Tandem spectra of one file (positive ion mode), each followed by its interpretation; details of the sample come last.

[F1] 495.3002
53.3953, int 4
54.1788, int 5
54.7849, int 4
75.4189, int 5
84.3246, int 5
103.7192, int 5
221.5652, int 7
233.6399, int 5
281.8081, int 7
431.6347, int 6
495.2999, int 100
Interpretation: Composition C29H45NaO3P+; not identified further. This ion alone may not settle the call. Eluted at 9.1 min.

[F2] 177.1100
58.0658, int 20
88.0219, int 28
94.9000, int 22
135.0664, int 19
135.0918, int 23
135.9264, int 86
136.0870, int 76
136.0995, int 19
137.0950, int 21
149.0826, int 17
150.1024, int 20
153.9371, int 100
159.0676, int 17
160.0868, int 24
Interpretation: Small ions: 58.0658 C3H8N+. Eluted at 9.1 min.

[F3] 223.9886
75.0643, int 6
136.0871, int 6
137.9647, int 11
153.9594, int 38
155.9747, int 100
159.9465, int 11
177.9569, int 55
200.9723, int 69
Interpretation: Reads as inorganic or metal-containing ion. Estimated probability 0.80. Eluted at 9.1 min.

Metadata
Source: Mus musculus
Acquired on: Q Exactive
Preparation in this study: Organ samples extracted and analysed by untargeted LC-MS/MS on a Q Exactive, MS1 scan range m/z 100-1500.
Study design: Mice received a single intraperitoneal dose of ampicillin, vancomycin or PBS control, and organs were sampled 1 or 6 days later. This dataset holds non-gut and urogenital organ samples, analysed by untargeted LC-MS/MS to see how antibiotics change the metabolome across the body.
Sex: female
Dataset: ABX 3D Mouse Plates 22-28
